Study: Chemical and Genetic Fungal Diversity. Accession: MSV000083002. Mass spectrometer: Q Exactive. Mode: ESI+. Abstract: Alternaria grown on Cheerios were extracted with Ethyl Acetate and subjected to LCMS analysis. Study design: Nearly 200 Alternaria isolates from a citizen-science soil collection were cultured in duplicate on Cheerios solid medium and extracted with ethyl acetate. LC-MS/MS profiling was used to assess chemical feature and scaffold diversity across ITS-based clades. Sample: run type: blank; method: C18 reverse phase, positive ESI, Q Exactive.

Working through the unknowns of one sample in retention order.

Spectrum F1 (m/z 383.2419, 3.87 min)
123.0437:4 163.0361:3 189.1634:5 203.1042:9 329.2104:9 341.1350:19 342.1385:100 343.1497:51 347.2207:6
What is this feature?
Likely formula C21H34O6 ([M+H]+, ion C21H35O6+). Much of the strong signal is not assigned to this ion.

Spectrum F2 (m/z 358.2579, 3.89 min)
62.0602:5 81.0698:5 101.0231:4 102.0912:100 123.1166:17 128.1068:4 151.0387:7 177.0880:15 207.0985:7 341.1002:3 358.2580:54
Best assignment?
Ion formula probably C19H36NO5+.
Peaks:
  62.0602: C2H8NO+
  81.0698: C6H9+
  101.0231: C4H5O3+
  102.0912: C5H12NO+
  123.1166: C9H15+
  128.1068: C7H14NO+
  151.0387: C8H7O3+
  358.2580: C19H36NO5+ (precursor)
Candidates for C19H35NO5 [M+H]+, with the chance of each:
  CCCCOC(=O)CCC(=O)OC1CC(C)(C)N(CCO)C(C)(C)C1 (in silico) 12%
  other 88%

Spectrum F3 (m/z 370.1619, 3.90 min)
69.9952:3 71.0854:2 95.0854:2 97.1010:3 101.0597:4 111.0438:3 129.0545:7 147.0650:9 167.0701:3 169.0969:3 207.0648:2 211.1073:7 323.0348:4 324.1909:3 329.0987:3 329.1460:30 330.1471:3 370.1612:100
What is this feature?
Ion formula probably C19H25NNaO5+. This scan alone may not settle the call.

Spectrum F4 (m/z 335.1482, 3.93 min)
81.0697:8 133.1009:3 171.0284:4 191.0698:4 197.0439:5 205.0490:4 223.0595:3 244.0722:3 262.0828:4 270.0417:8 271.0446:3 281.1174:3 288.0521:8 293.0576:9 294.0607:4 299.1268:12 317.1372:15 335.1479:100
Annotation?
Likely formula C18H22O6 ([M+H]+, ion C18H23O6+).
Peaks:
  81.0697: C6H9+
  133.1009: C10H13+
  171.0284: C7H7O5+
  191.0698: C11H11O3+
  197.0439: C9H9O5+
  205.0490: C11H9O4+
  223.0595: C11H11O5+
  244.0722: C14H12O4+•
  262.0828: C14H14O5+•
  281.1174: C18H17O3+
  299.1268: C18H19O4+
  317.1372: C18H21O5+
  335.1479: C18H23O6+ (precursor)

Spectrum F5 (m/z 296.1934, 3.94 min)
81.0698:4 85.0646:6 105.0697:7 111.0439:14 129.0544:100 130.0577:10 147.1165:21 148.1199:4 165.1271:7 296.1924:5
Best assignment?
By mass alone: 129.0544 C6H9O3+, 85.0646 C5H9O+.

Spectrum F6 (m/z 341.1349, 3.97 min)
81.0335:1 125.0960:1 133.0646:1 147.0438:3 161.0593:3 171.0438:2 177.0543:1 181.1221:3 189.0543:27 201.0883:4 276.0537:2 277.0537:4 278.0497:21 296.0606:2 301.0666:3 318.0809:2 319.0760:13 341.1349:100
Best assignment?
The ion is C18H22NaO5+. Another ion of the same compound would help confirm this.

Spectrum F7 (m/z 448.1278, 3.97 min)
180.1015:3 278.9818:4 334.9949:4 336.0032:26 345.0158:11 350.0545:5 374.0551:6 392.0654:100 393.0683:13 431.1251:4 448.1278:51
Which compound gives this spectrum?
Likely metal adduct ion.

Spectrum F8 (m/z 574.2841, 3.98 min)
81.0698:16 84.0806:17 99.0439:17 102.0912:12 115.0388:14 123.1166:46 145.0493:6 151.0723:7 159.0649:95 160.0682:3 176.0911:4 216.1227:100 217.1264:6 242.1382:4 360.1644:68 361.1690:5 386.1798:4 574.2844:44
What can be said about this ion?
Ion formula probably C27H44NO12+.
Peaks:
  81.0698: C6H9+
  84.0806: C5H10N+
  99.0439: C5H7O2+
  102.0912: C5H12NO+
  115.0388: C5H7O3+
  123.1166: C9H15+
  145.0493: C6H9O4+
  159.0649: C7H11O4+
  176.0911: C7H14NO4+
  216.1227: C10H18NO4+
  242.1382: C12H20NO4+
  360.1644: C16H26NO8+
  574.2844: C27H44NO12+ (precursor)

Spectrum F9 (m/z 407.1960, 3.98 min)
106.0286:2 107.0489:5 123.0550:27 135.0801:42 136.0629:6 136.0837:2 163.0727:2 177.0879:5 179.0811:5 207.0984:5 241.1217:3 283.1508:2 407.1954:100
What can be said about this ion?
Ion formula probably C24H27N2O4+.
Peaks:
  107.0489: C7H7O+
  123.0550: C6H7N2O+
  135.0801: C9H11O+
  136.0629: C7H8N2O+•
  179.0811: C9H11N2O2+
  241.1217: C16H17O2+
  407.1954: C24H27N2O4+ (precursor)
Candidates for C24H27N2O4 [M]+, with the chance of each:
  CC(C)(c1ccc(O)cc1)c1ccc(OCC(O)C[n+]2cccc(C(N)=O)c2)cc1 (in silico) 15%
  other 85%

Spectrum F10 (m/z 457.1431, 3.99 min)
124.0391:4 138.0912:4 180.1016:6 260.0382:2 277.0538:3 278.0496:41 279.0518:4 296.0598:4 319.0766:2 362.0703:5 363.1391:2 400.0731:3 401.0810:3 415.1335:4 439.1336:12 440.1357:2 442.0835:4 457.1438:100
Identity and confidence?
Precursor loses H2O to 439.1336. Formula candidates: C19H25N2O11+ 0.59. Top candidate: [M+H]+ of C19H24N2O11. Assuming C19H25N2O11+: main product ions: 439.1336 C19H23N2O10+, 415.1335 C17H23N2O10+, 401.0810 C15H17N2O11+, 362.0703 C13H16NO11+, 319.0766 C11H15N2O9+, 296.0598 C9H14NO10+, 278.0496 C9H12NO9+, 277.0538 C10H13O9+, 180.1016 C10H14NO2+, 138.0912 C8H12NO+, 124.0391 C6H6NO2+.

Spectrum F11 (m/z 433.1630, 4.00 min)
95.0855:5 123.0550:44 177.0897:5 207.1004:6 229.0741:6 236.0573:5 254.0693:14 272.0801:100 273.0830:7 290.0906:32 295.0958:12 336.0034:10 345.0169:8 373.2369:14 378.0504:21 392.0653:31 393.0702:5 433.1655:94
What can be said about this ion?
By mass alone: 123.0550 C6H7N2O+, 95.0855 C7H11+. Formula candidates: C18H29N2O8S+ 0.24.

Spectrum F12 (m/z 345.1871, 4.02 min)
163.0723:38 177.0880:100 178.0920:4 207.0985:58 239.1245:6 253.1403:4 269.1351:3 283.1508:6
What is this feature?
Ion formula probably C13H25N6O5+. Another ion of the same compound would help confirm this.
Peaks:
  163.0723: C6H7N6+
  177.0880: C7H9N6+
  239.1245: C9H15N6O2+
  253.1403: C10H17N6O2+
  283.1508: C11H19N6O3+

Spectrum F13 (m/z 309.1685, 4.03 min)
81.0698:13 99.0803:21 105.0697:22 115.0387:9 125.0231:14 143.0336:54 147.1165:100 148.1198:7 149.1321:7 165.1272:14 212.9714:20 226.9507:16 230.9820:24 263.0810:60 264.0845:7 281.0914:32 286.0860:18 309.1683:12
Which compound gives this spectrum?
The ion is C17H25O5+. This scan alone may not settle the call.
Peaks:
  81.0698: C6H9+
  99.0803: C6H11O+
  105.0697: C8H9+
  115.0387: C5H7O3+
  125.0231: C6H5O3+
  143.0336: C6H7O4+
  147.1165: C11H15+
  149.1321: C11H17+
  165.1272: C11H17O+
  309.1683: C17H25O5+ (precursor)

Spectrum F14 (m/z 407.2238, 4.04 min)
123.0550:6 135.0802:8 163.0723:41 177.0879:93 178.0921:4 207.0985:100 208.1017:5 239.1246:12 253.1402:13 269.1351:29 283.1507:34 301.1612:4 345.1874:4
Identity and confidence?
Likely formula C15H30N6O7 ([M+H]+, ion C15H31N6O7+).
Peaks:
  123.0550: C6H7N2O+
  135.0802: C9H11O+
  163.0723: C6H7N6+
  177.0879: C7H9N6+
  207.0985: C8H11N6O+
  301.1612: C11H21N6O4+
Candidates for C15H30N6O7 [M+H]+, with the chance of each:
  COCOCN(COC)c1nc(N(CO)COC)nc(N(COC)COC)n1 49%
  other 51%

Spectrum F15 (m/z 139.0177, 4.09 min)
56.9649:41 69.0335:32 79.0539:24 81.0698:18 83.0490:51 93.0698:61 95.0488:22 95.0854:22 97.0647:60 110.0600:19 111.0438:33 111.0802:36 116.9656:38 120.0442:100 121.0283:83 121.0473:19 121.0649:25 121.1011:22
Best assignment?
Reads as calcium adduct ion (CaC4H7N2O+). This scan alone may not settle the call.
